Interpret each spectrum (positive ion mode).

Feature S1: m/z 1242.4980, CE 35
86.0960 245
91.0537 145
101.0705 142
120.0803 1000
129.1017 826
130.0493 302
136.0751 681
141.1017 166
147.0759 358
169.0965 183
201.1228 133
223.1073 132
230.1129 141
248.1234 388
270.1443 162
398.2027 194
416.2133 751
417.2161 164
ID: Unknown. The spectrum may be mixed. Retention time: 8.3 min.

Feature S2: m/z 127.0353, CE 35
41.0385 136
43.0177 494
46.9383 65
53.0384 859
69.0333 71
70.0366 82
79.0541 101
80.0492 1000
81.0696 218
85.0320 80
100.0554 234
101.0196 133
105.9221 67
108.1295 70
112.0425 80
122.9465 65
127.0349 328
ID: Best ion formula, uncertain: C7H5F2+. Possibly formed in the source. The spectrum may be mixed. Retention time: 8.4 min.

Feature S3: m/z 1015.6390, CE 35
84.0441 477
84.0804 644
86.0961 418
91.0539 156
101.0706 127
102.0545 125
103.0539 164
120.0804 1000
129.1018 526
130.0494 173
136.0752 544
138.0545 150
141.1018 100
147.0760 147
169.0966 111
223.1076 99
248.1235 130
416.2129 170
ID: Unassigned. The spectrum may be mixed. Retention time: 8.3 min.

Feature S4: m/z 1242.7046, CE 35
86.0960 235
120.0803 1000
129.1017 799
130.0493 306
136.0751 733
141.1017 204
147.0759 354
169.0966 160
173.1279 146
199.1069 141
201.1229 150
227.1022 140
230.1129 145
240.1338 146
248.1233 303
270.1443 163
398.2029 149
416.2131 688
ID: Unknown. Retention time: 8.3 min.

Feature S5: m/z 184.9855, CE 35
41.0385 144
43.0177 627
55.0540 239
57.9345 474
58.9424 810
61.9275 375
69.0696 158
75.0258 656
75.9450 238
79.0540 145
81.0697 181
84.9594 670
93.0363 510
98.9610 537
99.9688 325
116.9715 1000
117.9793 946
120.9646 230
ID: Reads as inorganic or metal-containing ion. (p = 0.80). Retention time: 8.6 min.

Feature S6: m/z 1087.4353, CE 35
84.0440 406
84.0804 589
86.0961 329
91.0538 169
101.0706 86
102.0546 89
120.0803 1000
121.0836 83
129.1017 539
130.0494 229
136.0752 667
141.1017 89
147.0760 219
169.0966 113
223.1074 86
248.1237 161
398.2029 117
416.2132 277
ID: Unassigned. Retention time: 8.4 min.

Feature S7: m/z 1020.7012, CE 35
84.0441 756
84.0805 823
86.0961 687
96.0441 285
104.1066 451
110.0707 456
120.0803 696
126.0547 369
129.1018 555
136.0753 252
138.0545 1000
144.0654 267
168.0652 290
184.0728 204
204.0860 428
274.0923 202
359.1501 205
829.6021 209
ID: Not annotated. Retention time: 8.5 min.

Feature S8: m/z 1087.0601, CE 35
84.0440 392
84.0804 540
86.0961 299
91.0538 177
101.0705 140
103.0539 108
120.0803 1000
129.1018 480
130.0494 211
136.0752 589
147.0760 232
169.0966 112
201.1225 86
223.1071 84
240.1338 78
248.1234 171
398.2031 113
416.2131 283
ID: No annotation. The spectrum may be mixed. Retention time: 8.3 min.

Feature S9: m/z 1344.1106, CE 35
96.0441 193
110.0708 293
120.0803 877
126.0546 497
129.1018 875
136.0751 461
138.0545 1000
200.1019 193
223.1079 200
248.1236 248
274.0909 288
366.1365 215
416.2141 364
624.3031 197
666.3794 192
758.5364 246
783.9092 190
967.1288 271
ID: No annotation. Retention time: 8.4 min.

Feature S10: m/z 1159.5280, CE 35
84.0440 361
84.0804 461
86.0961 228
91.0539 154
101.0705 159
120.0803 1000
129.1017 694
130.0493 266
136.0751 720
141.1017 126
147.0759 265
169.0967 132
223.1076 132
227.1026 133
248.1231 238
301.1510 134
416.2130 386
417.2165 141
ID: Unassigned. The spectrum may be mixed. Retention time: 8.5 min.

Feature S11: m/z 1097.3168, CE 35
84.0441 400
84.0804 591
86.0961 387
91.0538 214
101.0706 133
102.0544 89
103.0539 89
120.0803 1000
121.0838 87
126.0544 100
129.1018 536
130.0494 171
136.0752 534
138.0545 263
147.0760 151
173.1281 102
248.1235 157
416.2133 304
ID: Unassigned. The spectrum may be mixed. Retention time: 8.3 min.

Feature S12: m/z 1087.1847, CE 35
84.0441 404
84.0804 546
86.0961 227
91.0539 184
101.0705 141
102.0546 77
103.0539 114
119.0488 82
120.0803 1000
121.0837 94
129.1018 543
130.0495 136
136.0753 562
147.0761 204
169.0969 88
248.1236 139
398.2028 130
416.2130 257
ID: No annotation. The spectrum may be mixed. Retention time: 8.3 min.

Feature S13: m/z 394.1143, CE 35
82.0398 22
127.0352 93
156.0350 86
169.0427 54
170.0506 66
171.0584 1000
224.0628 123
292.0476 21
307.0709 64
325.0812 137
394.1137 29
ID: Unknown. Retention time: 8.5 min.

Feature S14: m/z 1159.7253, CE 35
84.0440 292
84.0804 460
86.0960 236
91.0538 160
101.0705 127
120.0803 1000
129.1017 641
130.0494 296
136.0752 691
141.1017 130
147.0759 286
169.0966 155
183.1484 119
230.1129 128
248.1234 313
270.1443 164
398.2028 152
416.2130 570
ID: Unknown. The spectrum may be mixed. Retention time: 8.3 min.

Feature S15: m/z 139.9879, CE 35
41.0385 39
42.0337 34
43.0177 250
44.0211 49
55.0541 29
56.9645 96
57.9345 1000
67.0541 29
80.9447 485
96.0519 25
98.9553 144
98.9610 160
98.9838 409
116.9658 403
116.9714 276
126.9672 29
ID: Reads as inorganic or metal-containing ion. (p = 0.80). Retention time: 8.3 min.

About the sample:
Source: Homo sapiens
MS platform: Thermo Orbitrap Fusion Lumos Tribrid
Method: reversed-phase positive
Time: day 28 after CAR T infusion
Material: bone marrow serum
Clinical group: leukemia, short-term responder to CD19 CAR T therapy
Treatment: CD19 CAR T cell therapy
Run details: sample source: Bone marrow serum
Project: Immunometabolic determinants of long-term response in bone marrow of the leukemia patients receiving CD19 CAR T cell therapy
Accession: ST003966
